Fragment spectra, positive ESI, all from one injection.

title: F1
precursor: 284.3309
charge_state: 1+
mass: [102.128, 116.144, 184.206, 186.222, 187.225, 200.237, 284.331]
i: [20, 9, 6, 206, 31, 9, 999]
Ion formula probably C19H42N+. Retention time: 348 s.
Assigned peaks: m/z 102.128 C6H16N+; m/z 116.144 C7H18N+; m/z 186.222 C12H28N+; m/z 200.237 C13H30N+; m/z 284.331 C19H42N+ precursor

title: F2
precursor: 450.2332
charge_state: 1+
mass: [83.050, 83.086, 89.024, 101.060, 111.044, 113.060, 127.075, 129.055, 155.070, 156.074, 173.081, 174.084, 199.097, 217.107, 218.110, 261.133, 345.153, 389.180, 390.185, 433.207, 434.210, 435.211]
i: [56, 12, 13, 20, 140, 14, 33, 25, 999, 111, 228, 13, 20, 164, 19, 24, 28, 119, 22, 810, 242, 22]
[M+NH4]+ of C20H32O10, probably 1,4,7,14,17,20-hexaoxacyclohexacosane-8,13,21,26-tetrone, O=C1CCCCC(=O)OCCOCCOC(=O)CCCCC(=O)OCCOCCO1. Likely class: Carboxylic acids and derivatives. Retention time: 349 s.
Assigned peaks: m/z 83.050 C5H7O+; m/z 111.044 C6H7O2+; m/z 173.081 C8H13O4+; m/z 217.107 C10H17O5+; m/z 389.180 C18H29O9+; m/z 433.207 C20H33O10+
Chance of each structure for C20H32O10 [M+NH4]+: 1,4,7,14,17,20-hexaoxacyclohexacosane-8,13,21,26-tetrone, O=C1CCCCC(=O)OCCOCCOC(=O)CCCCC(=O)OCCOCCO1 0.74; not listed 0.26

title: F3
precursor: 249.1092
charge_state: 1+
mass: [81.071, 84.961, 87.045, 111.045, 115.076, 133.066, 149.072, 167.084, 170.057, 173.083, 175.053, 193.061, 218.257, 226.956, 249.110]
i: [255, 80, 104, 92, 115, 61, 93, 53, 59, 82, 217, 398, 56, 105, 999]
Ion formula probably C12H18NaO4+. A better scan would help confirm this. Retention time: 350 s.

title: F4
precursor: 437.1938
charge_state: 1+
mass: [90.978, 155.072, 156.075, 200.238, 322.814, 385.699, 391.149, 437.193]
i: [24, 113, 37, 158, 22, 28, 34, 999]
Ion formula probably C24H30NaO6+. A better scan would help confirm this. Retention time: 351 s.

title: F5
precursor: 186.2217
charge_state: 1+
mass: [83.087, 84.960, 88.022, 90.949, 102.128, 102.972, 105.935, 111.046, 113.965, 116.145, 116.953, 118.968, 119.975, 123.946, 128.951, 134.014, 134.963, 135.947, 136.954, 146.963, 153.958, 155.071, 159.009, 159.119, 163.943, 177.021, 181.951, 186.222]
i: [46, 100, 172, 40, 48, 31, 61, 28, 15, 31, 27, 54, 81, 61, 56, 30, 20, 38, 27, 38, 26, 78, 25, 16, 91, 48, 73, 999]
Ion formula probably C12H28N+. May be an in-source fragment. Retention time: 351 s.

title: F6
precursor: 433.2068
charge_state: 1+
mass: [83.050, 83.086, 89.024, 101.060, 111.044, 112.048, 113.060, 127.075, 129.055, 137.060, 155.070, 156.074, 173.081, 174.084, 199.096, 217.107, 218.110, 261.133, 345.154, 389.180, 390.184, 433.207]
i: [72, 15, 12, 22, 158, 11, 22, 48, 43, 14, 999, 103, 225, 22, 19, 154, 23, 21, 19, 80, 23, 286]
Tentatively 1,4,7,14,17,20-hexaoxacyclohexacosane-8,13,21,26-tetrone, O=C1CCCCC(=O)OCCOCCOC(=O)CCCCC(=O)OCCOCCO1 (C20H32O10, [M+H]+). Likely class: Carboxylic acids and derivatives. Retention time: 352 s.
Assigned peaks: m/z 83.050 C5H7O+; m/z 111.044 C6H7O2+; m/z 127.075 C7H11O2+; m/z 129.055 C6H9O3+; m/z 173.081 C8H13O4+; m/z 217.107 C10H17O5+; m/z 389.180 C18H29O9+; m/z 433.207 C20H33O10+ precursor
Chance of each structure for C20H32O10 [M+H]+: 1,4,7,14,17,20-hexaoxacyclohexacosane-8,13,21,26-tetrone, O=C1CCCCC(=O)OCCOCCOC(=O)CCCCC(=O)OCCOCCO1 0.67; not listed 0.33

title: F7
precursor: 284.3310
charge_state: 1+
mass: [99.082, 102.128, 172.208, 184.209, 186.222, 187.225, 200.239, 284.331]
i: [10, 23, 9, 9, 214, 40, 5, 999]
Ion formula probably C19H42N+. Retention time: 353 s.
Assigned peaks: m/z 102.128 C6H16N+; m/z 186.222 C12H28N+; m/z 284.331 C19H42N+ precursor

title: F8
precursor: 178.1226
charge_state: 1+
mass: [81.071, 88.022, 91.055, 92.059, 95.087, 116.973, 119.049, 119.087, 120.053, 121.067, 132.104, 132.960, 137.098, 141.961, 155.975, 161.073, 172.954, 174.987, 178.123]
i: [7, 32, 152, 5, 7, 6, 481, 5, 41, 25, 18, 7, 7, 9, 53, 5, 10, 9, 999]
Ion formula C11H16NO+; adduct and structure open. A better scan would help confirm this. Retention time: 354 s.
Assigned peaks: m/z 91.055 C7H7+; m/z 119.049 C8H7O+; m/z 121.067 C8H9O+; m/z 178.123 C11H16NO+ precursor

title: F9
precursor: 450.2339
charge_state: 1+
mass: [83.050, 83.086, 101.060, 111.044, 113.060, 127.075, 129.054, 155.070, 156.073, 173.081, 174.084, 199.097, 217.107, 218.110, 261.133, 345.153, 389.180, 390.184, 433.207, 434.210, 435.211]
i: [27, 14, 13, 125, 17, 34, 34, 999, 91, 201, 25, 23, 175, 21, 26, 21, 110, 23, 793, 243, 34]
[M+NH4]+ of C20H32O10, probably 1,4,7,14,17,20-hexaoxacyclohexacosane-8,13,21,26-tetrone, O=C1CCCCC(=O)OCCOCCOC(=O)CCCCC(=O)OCCOCCO1. Retention time: 355 s.
Assigned peaks: m/z 111.044 C6H7O2+; m/z 173.081 C8H13O4+; m/z 217.107 C10H17O5+; m/z 389.180 C18H29O9+; m/z 433.207 C20H33O10+
Chance of each structure for C20H32O10 [M+NH4]+: 1,4,7,14,17,20-hexaoxacyclohexacosane-8,13,21,26-tetrone, O=C1CCCCC(=O)OCCOCCOC(=O)CCCCC(=O)OCCOCCO1 0.74; not listed 0.26

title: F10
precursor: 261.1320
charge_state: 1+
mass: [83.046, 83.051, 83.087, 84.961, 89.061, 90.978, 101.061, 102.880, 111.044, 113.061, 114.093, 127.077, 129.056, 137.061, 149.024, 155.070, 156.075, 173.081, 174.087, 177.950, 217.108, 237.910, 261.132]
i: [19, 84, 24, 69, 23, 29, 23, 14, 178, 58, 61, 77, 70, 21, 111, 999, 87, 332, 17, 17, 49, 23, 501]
Probably not a sample metabolite as such: magnesium adduct ion, MgC12H19N3O2+. Retention time: 356 s.

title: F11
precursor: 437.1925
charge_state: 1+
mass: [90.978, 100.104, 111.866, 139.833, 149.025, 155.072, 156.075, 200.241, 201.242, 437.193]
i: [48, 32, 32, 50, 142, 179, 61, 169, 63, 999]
Ion formula probably C24H30NaO6+. A better scan would help confirm this. Retention time: 357 s.

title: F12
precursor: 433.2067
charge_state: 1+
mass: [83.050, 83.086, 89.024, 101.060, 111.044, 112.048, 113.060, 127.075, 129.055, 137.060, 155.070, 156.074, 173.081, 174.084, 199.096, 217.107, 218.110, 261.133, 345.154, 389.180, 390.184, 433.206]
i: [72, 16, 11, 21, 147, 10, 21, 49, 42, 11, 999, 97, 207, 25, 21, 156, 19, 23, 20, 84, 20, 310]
Tentatively 1,4,7,14,17,20-hexaoxacyclohexacosane-8,13,21,26-tetrone, O=C1CCCCC(=O)OCCOCCOC(=O)CCCCC(=O)OCCOCCO1 (C20H32O10, [M+H]+). Retention time: 358 s.
Assigned peaks: m/z 83.050 C5H7O+; m/z 111.044 C6H7O2+; m/z 127.075 C7H11O2+; m/z 129.055 C6H9O3+; m/z 173.081 C8H13O4+; m/z 217.107 C10H17O5+; m/z 389.180 C18H29O9+; m/z 433.206 C20H33O10+ precursor
Chance of each structure for C20H32O10 [M+H]+: 1,4,7,14,17,20-hexaoxacyclohexacosane-8,13,21,26-tetrone, O=C1CCCCC(=O)OCCOCCOC(=O)CCCCC(=O)OCCOCCO1 0.67; not listed 0.33

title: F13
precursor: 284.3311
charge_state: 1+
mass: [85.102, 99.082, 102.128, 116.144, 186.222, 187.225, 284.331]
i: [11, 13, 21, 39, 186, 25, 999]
Ion formula probably C19H42N+. Retention time: 358 s.
Assigned peaks: m/z 85.102 C6H13+; m/z 102.128 C6H16N+; m/z 116.144 C7H18N+; m/z 186.222 C12H28N+; m/z 284.331 C19H42N+ precursor

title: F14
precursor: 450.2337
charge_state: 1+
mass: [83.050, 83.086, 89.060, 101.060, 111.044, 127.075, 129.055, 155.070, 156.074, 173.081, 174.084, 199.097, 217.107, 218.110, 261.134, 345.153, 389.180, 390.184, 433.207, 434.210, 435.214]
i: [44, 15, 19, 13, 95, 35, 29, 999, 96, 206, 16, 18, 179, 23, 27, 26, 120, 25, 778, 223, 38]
[M+NH4]+ of C20H32O10, probably 1,4,7,14,17,20-hexaoxacyclohexacosane-8,13,21,26-tetrone, O=C1CCCCC(=O)OCCOCCOC(=O)CCCCC(=O)OCCOCCO1. Likely class: Carboxylic acids and derivatives. Retention time: 360 s.
Assigned peaks: m/z 83.050 C5H7O+; m/z 111.044 C6H7O2+; m/z 173.081 C8H13O4+; m/z 217.107 C10H17O5+; m/z 389.180 C18H29O9+; m/z 433.207 C20H33O10+
Chance of each structure for C20H32O10 [M+NH4]+: 1,4,7,14,17,20-hexaoxacyclohexacosane-8,13,21,26-tetrone, O=C1CCCCC(=O)OCCOCCOC(=O)CCCCC(=O)OCCOCCO1 0.74; not listed 0.26

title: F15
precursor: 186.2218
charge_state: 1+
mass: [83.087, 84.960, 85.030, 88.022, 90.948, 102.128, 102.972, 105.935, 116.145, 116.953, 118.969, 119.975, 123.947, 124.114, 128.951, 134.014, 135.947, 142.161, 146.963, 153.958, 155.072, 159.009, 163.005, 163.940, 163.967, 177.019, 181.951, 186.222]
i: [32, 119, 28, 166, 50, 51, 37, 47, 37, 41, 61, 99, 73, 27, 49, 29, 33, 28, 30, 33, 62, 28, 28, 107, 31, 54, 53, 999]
Ion formula probably C12H28N+. May be an in-source fragment. Retention time: 363 s.

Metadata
Sample origin: Homo sapiens
Acquired on: Q Exactive
Preparation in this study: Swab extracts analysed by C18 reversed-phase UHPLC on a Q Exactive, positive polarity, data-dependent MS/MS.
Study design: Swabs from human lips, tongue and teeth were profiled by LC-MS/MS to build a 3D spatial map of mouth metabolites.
Material: mouth swab
Method: C18 RP-UHPLC, Q Exactive, positive mode
Dataset: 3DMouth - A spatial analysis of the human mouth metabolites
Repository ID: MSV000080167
